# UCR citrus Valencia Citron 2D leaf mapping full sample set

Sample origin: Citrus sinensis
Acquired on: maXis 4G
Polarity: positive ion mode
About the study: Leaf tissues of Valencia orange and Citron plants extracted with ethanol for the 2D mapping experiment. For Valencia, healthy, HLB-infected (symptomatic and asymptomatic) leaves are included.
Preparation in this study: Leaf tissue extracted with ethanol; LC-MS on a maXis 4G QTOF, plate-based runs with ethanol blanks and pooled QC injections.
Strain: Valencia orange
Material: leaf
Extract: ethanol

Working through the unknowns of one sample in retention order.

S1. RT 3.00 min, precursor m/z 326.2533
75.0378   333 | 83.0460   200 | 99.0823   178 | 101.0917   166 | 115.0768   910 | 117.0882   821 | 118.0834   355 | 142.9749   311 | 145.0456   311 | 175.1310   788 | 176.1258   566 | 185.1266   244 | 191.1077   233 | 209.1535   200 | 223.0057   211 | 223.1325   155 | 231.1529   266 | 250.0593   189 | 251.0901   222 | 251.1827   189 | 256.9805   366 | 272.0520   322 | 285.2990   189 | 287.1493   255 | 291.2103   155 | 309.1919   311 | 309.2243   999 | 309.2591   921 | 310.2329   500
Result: Tentative composition C15H36NO6+. A better scan would help confirm this. Much of the strong signal is not assigned to this ion.

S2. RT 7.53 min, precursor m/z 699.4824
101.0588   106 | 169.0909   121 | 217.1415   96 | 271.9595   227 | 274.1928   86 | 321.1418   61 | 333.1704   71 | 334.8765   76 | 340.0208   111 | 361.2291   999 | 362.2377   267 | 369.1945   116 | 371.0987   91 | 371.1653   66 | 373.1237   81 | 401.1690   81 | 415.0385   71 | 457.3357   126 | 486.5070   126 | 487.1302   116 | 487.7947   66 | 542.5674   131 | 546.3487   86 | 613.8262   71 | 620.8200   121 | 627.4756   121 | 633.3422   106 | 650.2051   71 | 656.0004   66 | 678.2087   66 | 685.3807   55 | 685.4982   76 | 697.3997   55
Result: Composition C40H68NaO8+; not identified further. This ion alone may not settle the call. Much of the strong signal is not assigned to this ion.

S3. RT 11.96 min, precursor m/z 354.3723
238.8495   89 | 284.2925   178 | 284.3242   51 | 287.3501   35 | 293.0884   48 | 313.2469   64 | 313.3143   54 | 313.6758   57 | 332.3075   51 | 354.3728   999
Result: Tentative composition C23H48NO+.

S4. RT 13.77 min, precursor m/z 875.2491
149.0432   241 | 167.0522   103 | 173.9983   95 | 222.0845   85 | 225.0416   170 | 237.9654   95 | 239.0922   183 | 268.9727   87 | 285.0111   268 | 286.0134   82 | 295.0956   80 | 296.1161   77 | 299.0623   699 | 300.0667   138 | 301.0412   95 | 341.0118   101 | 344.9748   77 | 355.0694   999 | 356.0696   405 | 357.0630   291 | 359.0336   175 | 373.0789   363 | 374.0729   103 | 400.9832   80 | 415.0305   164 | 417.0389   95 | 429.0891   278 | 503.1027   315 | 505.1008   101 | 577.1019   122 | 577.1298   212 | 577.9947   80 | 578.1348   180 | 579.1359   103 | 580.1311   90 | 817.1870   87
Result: Reads as siloxane background ion.
